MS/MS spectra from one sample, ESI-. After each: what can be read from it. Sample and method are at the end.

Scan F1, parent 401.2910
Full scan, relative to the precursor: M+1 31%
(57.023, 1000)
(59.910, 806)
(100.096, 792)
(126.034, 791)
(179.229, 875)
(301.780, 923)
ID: Ion formula probably C22H41O6-. Much of the strong signal is not assigned to this ion. It comes off at 290 s. Energy setting: 40.

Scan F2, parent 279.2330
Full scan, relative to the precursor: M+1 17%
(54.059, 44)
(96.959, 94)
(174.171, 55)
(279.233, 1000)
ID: Ion formula probably C18H31O2-. It comes off at 291 s. Energy setting: 40.

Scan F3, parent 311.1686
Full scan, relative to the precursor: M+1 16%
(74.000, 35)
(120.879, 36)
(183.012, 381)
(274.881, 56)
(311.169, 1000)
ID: Ion formula probably C17H27O3S-. (p = 0.62). It comes off at 291 s. Energy setting: 40.
Structure candidates for C17H28O3S [M-H]-, most likely first: 0.28 C11-LAS, CCCCCCC(CCCC)c1ccc(S(=O)(=O)O)cc1; 0.07 4-undecan-3-ylbenzenesulfonic acid, CCCCCCCCC(CC)c1ccc(S(=O)(=O)O)cc1; 0.65 none of these

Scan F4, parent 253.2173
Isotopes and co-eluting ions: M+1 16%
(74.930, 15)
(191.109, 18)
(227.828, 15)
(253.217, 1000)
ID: Ion formula probably C16H29O2-. It comes off at 292 s. Energy setting: 40.

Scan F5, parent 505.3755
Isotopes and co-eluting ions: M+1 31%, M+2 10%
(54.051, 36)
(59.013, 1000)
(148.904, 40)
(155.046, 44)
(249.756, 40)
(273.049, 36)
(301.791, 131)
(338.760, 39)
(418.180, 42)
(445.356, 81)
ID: Candidate ion formulas, none certain: C28H49N4O4- (score 0.21, explains 49%). It comes off at 292 s. Energy setting: 40.

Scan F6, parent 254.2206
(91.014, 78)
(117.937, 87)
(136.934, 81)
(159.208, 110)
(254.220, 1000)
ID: Ion formula probably C16H29O2-. What was isolated is the M+1 isotope of that ion. It comes off at 292 s. Energy setting: 40.

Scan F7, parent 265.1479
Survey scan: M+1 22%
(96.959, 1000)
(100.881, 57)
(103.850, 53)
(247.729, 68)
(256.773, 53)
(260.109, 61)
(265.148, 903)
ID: Ion formula probably C12H25O4S-. It comes off at 293 s. Energy setting: 40.

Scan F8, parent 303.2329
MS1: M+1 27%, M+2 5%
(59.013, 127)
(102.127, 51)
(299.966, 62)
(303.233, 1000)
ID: Ion formula probably C20H31O2-. It comes off at 293 s. Energy setting: 40.

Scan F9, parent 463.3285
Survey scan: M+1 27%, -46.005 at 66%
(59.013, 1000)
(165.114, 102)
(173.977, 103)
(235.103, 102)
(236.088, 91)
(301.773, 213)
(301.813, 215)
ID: Ion formula probably C24H47O8-. A better scan would help confirm this. It comes off at 293 s. Energy setting: 40.

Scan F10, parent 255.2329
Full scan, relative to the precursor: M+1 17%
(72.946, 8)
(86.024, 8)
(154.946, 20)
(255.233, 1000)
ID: Ion formula probably C16H31O2-. It comes off at 294 s. Energy setting: 40.

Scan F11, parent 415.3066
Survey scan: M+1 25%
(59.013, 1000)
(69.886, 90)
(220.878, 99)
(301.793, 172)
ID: Ion formula probably C23H43O6-. It comes off at 294 s. Energy setting: 40.

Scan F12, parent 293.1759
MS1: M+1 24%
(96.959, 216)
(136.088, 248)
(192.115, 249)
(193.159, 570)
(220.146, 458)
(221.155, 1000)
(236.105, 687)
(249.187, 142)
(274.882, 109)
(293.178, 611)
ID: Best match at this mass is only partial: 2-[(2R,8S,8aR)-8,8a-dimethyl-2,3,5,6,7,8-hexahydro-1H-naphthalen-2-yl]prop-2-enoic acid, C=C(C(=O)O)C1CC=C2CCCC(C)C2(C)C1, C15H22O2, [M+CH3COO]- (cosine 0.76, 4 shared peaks). Candidate ion formulas, none certain: C17H25O4- (score 0.89, explains 55%). Mass differences fit CO2 to 249.187. It comes off at 294 s. Energy setting: 40.

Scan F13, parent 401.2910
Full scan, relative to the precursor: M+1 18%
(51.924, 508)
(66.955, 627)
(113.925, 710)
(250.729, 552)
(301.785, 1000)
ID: Ion formula probably C22H41O6-. Much of the strong signal is not assigned to this ion. It comes off at 295 s. Energy setting: 40.

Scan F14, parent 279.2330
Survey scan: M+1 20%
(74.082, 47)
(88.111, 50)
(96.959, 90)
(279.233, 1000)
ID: Ion formula probably C18H31O2-. It comes off at 295 s. Energy setting: 40.

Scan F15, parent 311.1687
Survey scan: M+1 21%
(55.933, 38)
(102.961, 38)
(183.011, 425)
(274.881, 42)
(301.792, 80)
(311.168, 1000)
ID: The ion is C17H27O3S-. A better scan would help confirm this. It comes off at 295 s. Energy setting: 40.

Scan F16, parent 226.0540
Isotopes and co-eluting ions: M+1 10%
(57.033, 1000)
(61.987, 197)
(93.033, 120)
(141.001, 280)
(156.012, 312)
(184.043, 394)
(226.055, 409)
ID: The ion is C10H12NO3S-. A better scan would help confirm this. It comes off at 295 s. Energy setting: 40.

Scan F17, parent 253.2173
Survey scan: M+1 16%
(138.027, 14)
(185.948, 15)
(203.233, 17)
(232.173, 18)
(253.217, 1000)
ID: Ion formula probably C16H29O2-. It comes off at 296 s. Energy setting: 40.

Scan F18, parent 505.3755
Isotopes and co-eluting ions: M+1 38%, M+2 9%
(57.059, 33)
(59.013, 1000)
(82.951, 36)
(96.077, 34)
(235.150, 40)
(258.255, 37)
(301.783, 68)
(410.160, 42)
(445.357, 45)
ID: Candidate ion formulas, none certain: C28H49N4O4- (score 0.47, explains 68%). It comes off at 296 s. Energy setting: 40.

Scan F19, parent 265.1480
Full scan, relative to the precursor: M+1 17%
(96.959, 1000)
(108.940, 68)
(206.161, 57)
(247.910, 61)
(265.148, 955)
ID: The ion is C12H25O4S-. A better scan would help confirm this. It comes off at 297 s. Energy setting: 40.

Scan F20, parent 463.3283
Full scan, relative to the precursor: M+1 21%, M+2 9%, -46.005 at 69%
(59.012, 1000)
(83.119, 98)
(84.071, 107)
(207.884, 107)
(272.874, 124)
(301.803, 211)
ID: Ion formula probably C24H47O8-. A better scan would help confirm this. It comes off at 297 s. Energy setting: 40.

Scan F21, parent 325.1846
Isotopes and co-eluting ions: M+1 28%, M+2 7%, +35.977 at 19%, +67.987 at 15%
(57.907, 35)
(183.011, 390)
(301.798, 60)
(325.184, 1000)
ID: Ion formula probably C18H29O3S-. (p = 0.68). It comes off at 299 s. Energy setting: 40.
Structure candidates for C18H30O3S [M-H]-, most likely first: 0.30 Dodecylbenzenesulfonic acid, CCCCCCCCCCCCc1ccc(S(=O)(=O)O)cc1; 0.11 4-dodecan-3-ylbenzenesulfonic acid, CCCCCCCCCC(CC)c1ccc(S(=O)(=O)O)cc1; 0.05 2-dodecylbenzenesulfonic acid, CCCCCCCCCCCCc1ccccc1S(=O)(=O)O; 0.54 none of these

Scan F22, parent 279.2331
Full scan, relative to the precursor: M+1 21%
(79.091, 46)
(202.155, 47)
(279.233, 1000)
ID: Ion formula probably C18H31O2-. A better scan would help confirm this. It comes off at 299 s. Energy setting: 40.

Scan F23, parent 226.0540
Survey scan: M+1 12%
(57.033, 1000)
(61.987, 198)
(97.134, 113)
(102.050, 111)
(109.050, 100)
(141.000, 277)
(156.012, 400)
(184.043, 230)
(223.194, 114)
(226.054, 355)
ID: Ion formula probably C10H12NO3S-. This spectrum alone may not be enough to confirm it. It comes off at 300 s. Energy setting: 40.

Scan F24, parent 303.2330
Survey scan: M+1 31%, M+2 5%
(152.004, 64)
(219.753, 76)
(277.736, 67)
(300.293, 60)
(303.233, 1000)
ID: The ion is C20H31O2-. A better scan would help confirm this. It comes off at 301 s. Energy setting: 40.

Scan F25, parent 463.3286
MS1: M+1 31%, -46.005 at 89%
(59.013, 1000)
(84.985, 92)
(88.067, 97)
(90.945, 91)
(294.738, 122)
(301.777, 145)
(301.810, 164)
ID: Ion formula probably C24H47O8-. A better scan would help confirm this. It comes off at 302 s. Energy setting: 40.

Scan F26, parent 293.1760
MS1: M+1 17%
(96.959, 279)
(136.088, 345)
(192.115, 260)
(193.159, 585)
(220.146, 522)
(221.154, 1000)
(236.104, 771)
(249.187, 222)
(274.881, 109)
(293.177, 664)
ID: Ion formula probably C17H25O4-. This spectrum alone may not be enough to confirm it. It comes off at 303 s. Energy setting: 40.

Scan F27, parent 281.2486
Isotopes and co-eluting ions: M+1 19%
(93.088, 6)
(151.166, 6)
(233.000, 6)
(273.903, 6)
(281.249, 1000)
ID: Ion formula probably C18H33O2-. It comes off at 303 s. Energy setting: 40.

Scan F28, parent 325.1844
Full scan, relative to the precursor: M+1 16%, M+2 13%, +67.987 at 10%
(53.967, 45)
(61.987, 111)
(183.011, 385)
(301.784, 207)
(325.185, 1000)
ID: The ion is C18H29O3S-. A better scan would help confirm this. It comes off at 303 s. Energy setting: 40.

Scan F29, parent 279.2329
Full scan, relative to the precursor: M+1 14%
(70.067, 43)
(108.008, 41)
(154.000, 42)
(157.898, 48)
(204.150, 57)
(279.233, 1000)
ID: Ion formula probably C18H31O2-. A better scan would help confirm this. It comes off at 303 s. Energy setting: 40.

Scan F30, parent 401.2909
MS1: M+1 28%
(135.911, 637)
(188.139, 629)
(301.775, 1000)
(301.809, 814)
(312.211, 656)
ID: Ion formula probably C22H41O6-. Much of the strong signal is not assigned to this ion. It comes off at 304 s. Energy setting: 40.

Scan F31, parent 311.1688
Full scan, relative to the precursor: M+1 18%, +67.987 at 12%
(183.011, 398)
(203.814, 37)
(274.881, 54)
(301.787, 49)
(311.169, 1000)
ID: C17H27O3S-; most likely C17H28O3S as [M-H]-. No structure assigned. Likely class: Benzene and substituted derivatives. A better scan would help confirm this. (p = 0.93). It comes off at 304 s. Energy setting: 40.
Structure candidates for C17H28O3S [M-H]-, most likely first: 0.12 4-undecan-3-ylbenzenesulfonic acid, CCCCCCCCC(CC)c1ccc(S(=O)(=O)O)cc1; 0.10 4-undecan-6-ylbenzenesulfonic acid, CCCCCC(CCCCC)c1ccc(S(=O)(=O)O)cc1; 0.06 C11-LAS, CCCCCCC(CCCC)c1ccc(S(=O)(=O)O)cc1; 0.06 4-undecan-2-ylbenzenesulfonic acid, CCCCCCCCCC(C)c1ccc(S(=O)(=O)O)cc1; 0.66 none of these

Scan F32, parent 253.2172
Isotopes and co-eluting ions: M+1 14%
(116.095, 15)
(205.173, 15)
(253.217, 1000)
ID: Ion formula probably C16H29O2-. A better scan would help confirm this. It comes off at 304 s. Energy setting: 40.

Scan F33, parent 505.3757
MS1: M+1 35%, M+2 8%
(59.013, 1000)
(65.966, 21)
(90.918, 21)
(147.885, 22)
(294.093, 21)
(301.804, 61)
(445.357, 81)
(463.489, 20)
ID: Ion formula probably C27H53O8-. A better scan would help confirm this. It comes off at 305 s. Energy setting: 40.

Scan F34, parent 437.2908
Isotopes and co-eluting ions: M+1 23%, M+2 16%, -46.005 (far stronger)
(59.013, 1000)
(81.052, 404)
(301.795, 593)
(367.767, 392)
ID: Ion formula probably C25H41O6-. Much of the strong signal is not assigned to this ion. It comes off at 305 s. Energy setting: 40.

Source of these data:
Instrument: Thermo Q Exactive HF hybrid Orbitrap
Study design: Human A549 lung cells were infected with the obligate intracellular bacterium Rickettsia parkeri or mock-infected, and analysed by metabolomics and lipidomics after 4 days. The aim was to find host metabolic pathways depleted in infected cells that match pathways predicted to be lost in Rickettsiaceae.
Run type: blank
Study: Evolutionary genomics identifies host-directed therapeutics to treat intracellular bacterial infections
